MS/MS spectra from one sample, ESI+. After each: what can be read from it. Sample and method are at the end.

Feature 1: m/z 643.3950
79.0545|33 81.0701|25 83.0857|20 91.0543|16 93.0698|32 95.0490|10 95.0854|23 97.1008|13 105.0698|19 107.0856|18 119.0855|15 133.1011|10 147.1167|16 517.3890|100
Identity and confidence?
Best ion formula, uncertain: C36H55N2O8+. It comes off at 14.1 min.
Peak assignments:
  517.3890: C32H53O5+
  147.1167: C11H15+
  133.1011: C10H13+
  119.0855: C9H11+
  107.0856: C8H11+
  105.0698: C8H9+
  97.1008: C7H13+
  95.0854: C7H11+
  95.0490: C6H7O+
  93.0698: C7H9+
  91.0543: C7H7+
  83.0857: C6H11+
  81.0701: C6H9+
  79.0545: C6H7+

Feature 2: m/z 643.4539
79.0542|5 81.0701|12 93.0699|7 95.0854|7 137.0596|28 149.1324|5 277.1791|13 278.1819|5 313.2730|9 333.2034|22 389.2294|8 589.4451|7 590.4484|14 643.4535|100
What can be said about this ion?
Small ions: 149.1324 C11H17+, 95.0854 C7H11+, 93.0699 C7H9+, 81.0701 C6H9+, 79.0542 C6H7+. No formula scored well. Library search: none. It comes off at 13.7 min.

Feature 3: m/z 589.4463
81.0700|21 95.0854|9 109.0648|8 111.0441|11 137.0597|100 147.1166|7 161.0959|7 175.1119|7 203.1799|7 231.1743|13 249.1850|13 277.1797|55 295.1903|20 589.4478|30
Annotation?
Tentative formulas, best first: C36H61O6+ (score 0.90, explains 100%). If C36H61O6+: assigned ions: 295.1903 C17H27O4+, 277.1797 C17H25O3+, 249.1850 C16H25O2+, 231.1743 C16H23O+, 203.1799 C15H23+, 175.1119 C12H15O+, 161.0959 C11H13O+, 147.1166 C11H15+, 137.0597 C8H9O2+, 111.0441 C6H7O2+, 109.0648 C7H9O+, 95.0854 C7H11+, 81.0700 C6H9+. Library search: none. It comes off at 13.8 min.

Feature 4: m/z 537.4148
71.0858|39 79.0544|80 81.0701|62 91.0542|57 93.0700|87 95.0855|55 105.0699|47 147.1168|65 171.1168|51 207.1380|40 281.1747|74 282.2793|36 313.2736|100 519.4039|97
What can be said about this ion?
Best ion formula, uncertain: C32H57O6+. It comes off at 14.2 min.
Peak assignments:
  519.4039: C32H55O5+ (loss of H2O)
  313.2736: C19H37O3+
  281.1747: C16H25O4+
  207.1380: C13H19O2+
  171.1168: C13H15+
  147.1168: C11H15+
  105.0699: C8H9+
  95.0855: C7H11+
  93.0700: C7H9+
  91.0542: C7H7+
  81.0701: C6H9+
  79.0544: C6H7+
  71.0858: C5H11+

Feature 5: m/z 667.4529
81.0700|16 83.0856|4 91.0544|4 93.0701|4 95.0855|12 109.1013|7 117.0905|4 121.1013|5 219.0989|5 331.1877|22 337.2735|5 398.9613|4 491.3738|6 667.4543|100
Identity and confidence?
Small ions: 109.1013 C8H13+, 95.0855 C7H11+, 93.0701 C7H9+, 91.0544 C7H7+, 83.0856 C6H11+, 81.0700 C6H9+. Often a marker: 91.0544 (benzyl or tropylium); isomers are possible. Tentative formulas, best first: C39H64NaO7+ (score 0.13, explains 89%). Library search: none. It comes off at 14.1 min.

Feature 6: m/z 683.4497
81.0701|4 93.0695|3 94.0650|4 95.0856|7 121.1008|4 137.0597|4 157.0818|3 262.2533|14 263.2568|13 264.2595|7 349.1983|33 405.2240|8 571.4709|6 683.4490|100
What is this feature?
Best ion formula, uncertain: C44H60NO5+. The selected precursor is its M+1 isotope peak. It comes off at 13.8 min.

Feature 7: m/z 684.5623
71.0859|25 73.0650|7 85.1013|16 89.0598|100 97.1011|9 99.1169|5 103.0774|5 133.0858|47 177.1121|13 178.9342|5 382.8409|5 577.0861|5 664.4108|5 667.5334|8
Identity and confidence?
Tentatively CCCCCCCCCCCCCCCCCCOCCOCCOCCOCCOCCOCCOCCOCCOCCO or a related isomer (C36H74O10, [M+NH4]+). Likely class: Organooxygen compounds. It comes off at 13.7 min.
Ranked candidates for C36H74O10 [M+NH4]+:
  52% CCCCCCCCCCCCCCCCCCOCCOCCOCCOCCOCCOCCOCCOCCOCCO
  48% something else
Peak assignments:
  99.1169: C7H15+
  97.1011: C7H13+
  85.1013: C6H13+
  73.0650: C4H9O+
  71.0859: C5H11+

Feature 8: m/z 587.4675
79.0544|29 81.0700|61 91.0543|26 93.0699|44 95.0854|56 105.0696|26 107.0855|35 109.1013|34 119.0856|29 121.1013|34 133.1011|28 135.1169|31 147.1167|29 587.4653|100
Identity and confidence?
Best ion formula, uncertain: C37H63O5+. Likely class: Glycerolipids. It comes off at 13.8 min.
Peak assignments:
  587.4653: C37H63O5+ precursor
  147.1167: C11H15+
  135.1169: C10H15+
  133.1011: C10H13+
  119.0856: C9H11+
  109.1013: C8H13+
  107.0855: C8H11+
  105.0696: C8H9+
  95.0854: C7H11+
  93.0699: C7H9+
  91.0543: C7H7+
  81.0700: C6H9+
  79.0544: C6H7+

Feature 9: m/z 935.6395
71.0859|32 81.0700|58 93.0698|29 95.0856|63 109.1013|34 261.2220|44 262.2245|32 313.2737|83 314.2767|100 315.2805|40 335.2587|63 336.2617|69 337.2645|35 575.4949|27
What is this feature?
Small ions: 109.1013 C8H13+, 95.0856 C7H11+, 93.0698 C7H9+, 81.0700 C6H9+, 71.0859 C5H11+. No formula scored well. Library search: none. It comes off at 14.0 min.

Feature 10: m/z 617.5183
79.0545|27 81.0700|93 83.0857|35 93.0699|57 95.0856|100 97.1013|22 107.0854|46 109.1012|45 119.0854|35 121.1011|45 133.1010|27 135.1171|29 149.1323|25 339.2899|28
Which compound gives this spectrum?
Small ions: 149.1323 C11H17+, 135.1171 C10H15+, 133.1010 C10H13+, 119.0854 C9H11+, 109.1012 C8H13+, 107.0854 C8H11+, 97.1013 C7H13+, 95.0856 C7H11+, 93.0699 C7H9+, 83.0857 C6H11+, 81.0700 C6H9+, 79.0545 C6H7+. Tentative formulas, best first: C36H73O5S+ (score 0.11, explains 93%). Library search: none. It comes off at 14.0 min.

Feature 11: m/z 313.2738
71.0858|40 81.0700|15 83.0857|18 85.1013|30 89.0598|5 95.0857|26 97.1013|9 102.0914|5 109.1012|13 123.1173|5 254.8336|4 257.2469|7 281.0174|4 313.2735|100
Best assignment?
Probably MG 16:0, C19H38O4, as [M+H-H2O]+. It comes off at 13.9 min.
Peak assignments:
  313.2735: C19H37O3+ precursor
  257.2469: C16H33O2+ (loss of C3H4O)
  123.1173: C9H15+
  109.1012: C8H13+
  97.1013: C7H13+
  95.0857: C7H11+
  85.1013: C6H13+
  83.0857: C6H11+
  81.0700: C6H9+
  71.0858: C5H11+

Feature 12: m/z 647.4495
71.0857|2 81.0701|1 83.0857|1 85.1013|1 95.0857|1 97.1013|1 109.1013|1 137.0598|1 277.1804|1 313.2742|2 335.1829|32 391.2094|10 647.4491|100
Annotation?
Ion C36H64NaO8+, likely [M+Na]+ of C36H64O8; structure open. It comes off at 13.8 min.
Peak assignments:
  647.4491: C36H64NaO8+ precursor
  391.2094: C20H32NaO6+
  335.1829: C17H28NaO5+
  313.2742: C19H37O3+
  85.1013: C6H13+
  81.0701: C6H9+
  71.0857: C5H11+

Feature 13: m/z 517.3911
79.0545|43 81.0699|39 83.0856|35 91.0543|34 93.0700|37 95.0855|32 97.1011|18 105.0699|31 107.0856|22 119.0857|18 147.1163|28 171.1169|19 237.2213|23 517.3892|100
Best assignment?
Best ion formula, uncertain: C32H53O5+. It comes off at 13.7 min.
Peak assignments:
  517.3892: C32H53O5+ precursor
  237.2213: C16H29O+
  171.1169: C13H15+
  147.1163: C11H15+
  119.0857: C9H11+
  107.0856: C8H11+
  105.0699: C8H9+
  97.1011: C7H13+
  95.0855: C7H11+
  93.0700: C7H9+
  91.0543: C7H7+
  83.0856: C6H11+
  81.0699: C6H9+
  79.0545: C6H7+

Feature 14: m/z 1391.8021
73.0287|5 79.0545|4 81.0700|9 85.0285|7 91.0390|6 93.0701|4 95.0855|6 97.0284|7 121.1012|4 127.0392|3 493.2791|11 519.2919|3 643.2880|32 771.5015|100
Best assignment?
Small ions: 97.0284 C5H5O2+, 95.0855 C7H11+, 91.0390 C3H7O3+, 85.0285 C4H5O2+, 81.0700 C6H9+. No formula scored well. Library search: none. It comes off at 13.9 min.

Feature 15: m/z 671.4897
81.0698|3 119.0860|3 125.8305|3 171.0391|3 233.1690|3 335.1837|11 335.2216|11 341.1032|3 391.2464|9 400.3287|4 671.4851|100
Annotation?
Small ions: 119.0860 C9H11+, 81.0698 C6H9+. No formula scored well. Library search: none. It comes off at 14.0 min.

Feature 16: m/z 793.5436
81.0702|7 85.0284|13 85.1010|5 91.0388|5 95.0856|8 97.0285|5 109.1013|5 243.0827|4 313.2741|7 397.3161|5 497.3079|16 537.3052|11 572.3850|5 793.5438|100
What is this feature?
Small ions: 109.1013 C8H13+, 97.0285 C5H5O2+, 95.0856 C7H11+, 91.0388 C3H7O3+, 85.1010 C6H13+, 85.0284 C4H5O2+, 81.0702 C6H9+. No formula scored well. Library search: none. It comes off at 13.7 min.

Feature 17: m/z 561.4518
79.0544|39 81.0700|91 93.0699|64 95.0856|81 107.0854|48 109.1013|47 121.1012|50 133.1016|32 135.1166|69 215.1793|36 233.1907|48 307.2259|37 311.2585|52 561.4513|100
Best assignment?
Ion C35H61O5+, likely [M+H]+ of C35H60O5; structure open. Likely class: Glycerolipids. It comes off at 13.7 min.
Peak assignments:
  561.4513: C35H61O5+ precursor
  311.2585: C19H35O3+
  307.2259: C19H31O3+
  233.1907: C16H25O+
  215.1793: C16H23+
  135.1166: C10H15+
  133.1016: C10H13+
  109.1013: C8H13+
  107.0854: C8H11+
  95.0856: C7H11+
  93.0699: C7H9+
  81.0700: C6H9+
  79.0544: C6H7+

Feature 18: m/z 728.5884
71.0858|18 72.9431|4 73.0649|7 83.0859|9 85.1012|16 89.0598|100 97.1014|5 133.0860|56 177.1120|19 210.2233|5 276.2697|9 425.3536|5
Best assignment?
Tentatively CCCCCCCCCCCCCCCCCCOCCOCCOCCOCCOCCOCCOCCOCCOCCOCCO or a related isomer (C38H78O11, [M+NH4]+). Likely class: Organooxygen compounds. It comes off at 13.6 min.
Ranked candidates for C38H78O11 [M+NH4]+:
  66% CCCCCCCCCCCCCCCCCCOCCOCCOCCOCCOCCOCCOCCOCCOCCOCCO
  34% something else
Peak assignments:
  97.1014: C7H13+
  85.1012: C6H13+
  83.0859: C6H11+
  73.0649: C4H9O+
  71.0858: C5H11+

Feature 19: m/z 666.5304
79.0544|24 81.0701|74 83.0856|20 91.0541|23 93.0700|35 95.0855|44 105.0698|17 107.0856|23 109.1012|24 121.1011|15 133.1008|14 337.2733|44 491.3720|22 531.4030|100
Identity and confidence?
Best ion formula, uncertain: C39H72NO7+. It comes off at 14.1 min.
Peak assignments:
  491.3720: C30H51O5+
  337.2733: C21H37O3+
  133.1008: C10H13+
  109.1012: C8H13+
  107.0856: C8H11+
  105.0698: C8H9+
  95.0855: C7H11+
  93.0700: C7H9+
  91.0541: C7H7+
  83.0856: C6H11+
  81.0701: C6H9+
  79.0544: C6H7+

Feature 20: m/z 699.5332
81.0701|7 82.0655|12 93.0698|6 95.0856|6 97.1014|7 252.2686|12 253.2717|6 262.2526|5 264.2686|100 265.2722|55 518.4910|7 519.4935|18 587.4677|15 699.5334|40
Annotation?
Small ions: 97.1014 C7H13+, 95.0856 C7H11+, 93.0698 C7H9+, 82.0655 C5H8N+, 81.0701 C6H9+. No formula scored well. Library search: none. It comes off at 13.9 min.

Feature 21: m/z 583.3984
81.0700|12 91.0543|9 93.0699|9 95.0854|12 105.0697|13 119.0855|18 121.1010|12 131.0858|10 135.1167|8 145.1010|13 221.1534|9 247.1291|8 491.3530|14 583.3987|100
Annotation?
Small ions: 145.1010 C11H13+, 135.1167 C10H15+, 131.0858 C10H11+, 119.0855 C9H11+, 105.0697 C8H9+, 95.0854 C7H11+, 93.0699 C7H9+, 91.0543 C7H7+, 81.0700 C6H9+. Often a marker: 91.0543 (benzyl or tropylium); isomers are possible. Tentative formulas, best first: C36H55O6+ (score 0.21, explains 91%). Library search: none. It comes off at 13.6 min.

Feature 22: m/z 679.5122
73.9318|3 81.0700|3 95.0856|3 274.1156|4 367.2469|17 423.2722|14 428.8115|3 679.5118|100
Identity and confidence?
Best ion formula, uncertain: C38H72NaO8+. It comes off at 13.9 min.
Ranked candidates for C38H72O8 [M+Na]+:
  11% CCCCCCCCC(O)C(CCCCCCCC(=O)OC)OC(CC1OC1CCCCC)C(O)CCCCCCCC(=O)OC
  89% something else
Peak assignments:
  679.5118: C38H72NaO8+ precursor
  423.2722: C22H40NaO6+
  367.2469: C21H35O5+
  95.0856: C7H11+
  81.0700: C6H9+

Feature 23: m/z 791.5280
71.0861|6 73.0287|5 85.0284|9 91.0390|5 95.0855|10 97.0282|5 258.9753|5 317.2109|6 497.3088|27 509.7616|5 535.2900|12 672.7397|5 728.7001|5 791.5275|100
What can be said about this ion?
Small ions: 97.0282 C5H5O2+, 95.0855 C7H11+, 91.0390 C3H7O3+, 85.0284 C4H5O2+, 73.0287 C3H5O2+, 71.0861 C5H11+. No formula scored well. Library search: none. It comes off at 14.0 min.

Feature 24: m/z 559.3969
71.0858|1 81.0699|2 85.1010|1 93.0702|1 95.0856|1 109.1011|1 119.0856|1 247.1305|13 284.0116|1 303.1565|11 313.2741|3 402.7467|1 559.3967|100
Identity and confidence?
Best ion formula, uncertain: C32H56NaO6+. It comes off at 14.2 min.
Peak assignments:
  559.3967: C32H56NaO6+ precursor
  313.2741: C19H37O3+
  303.1565: C16H24NaO4+
  247.1305: C13H20NaO3+
  119.0856: C9H11+
  109.1011: C8H13+
  95.0856: C7H11+
  93.0702: C7H9+
  85.1010: C6H13+
  81.0699: C6H9+
  71.0858: C5H11+

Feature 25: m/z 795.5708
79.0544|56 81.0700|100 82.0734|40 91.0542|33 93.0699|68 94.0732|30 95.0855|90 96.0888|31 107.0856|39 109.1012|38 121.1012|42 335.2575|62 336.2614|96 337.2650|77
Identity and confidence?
Small ions: 109.1012 C8H13+, 107.0856 C8H11+, 95.0855 C7H11+, 93.0699 C7H9+, 91.0542 C7H7+, 81.0700 C6H9+, 79.0544 C6H7+. Often a marker: 91.0542 (benzyl or tropylium); isomers are possible. No formula scored well. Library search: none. It comes off at 14.1 min.

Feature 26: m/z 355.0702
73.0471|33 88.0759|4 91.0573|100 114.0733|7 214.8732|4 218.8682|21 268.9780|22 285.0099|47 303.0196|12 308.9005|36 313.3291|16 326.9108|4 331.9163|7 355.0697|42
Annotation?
Likely siloxane background ion. This scan alone may not settle the call. It comes off at 13.8 min.

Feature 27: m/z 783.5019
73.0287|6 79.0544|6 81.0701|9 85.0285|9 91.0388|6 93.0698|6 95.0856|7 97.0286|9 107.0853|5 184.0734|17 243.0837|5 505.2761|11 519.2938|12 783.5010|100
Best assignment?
Small ions: 107.0853 C8H11+, 97.0286 C5H5O2+, 95.0856 C7H11+, 93.0698 C7H9+, 91.0388 C3H7O3+, 85.0285 C4H5O2+, 81.0701 C6H9+, 79.0544 C6H7+, 73.0287 C3H5O2+. No formula scored well. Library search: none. It comes off at 13.7 min.

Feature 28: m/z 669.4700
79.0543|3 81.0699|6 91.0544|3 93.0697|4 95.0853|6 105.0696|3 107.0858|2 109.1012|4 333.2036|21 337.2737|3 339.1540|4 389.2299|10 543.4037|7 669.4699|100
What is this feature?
Small ions: 109.1012 C8H13+, 107.0858 C8H11+, 105.0696 C8H9+, 95.0853 C7H11+, 93.0697 C7H9+, 91.0544 C7H7+, 81.0699 C6H9+, 79.0543 C6H7+. No formula scored well. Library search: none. It comes off at 13.8 min.

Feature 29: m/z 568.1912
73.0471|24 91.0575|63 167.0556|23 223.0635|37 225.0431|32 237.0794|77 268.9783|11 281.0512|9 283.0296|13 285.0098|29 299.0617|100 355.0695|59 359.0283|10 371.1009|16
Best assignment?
Likely siloxane background ion. It comes off at 13.9 min.

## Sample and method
The study covers: Homo sapiens, Solanum lycopersicum
MS platform: Q Exactive
Sample metadata: group: mixture percent fecal 1_fecal 2_tomato_serum: 0_0_75_25; method: C18-polar chromatography, positive mode, Q Exactive; extract: 70/30 methanol/water, SPE; material: mixture of extracts
Dataset: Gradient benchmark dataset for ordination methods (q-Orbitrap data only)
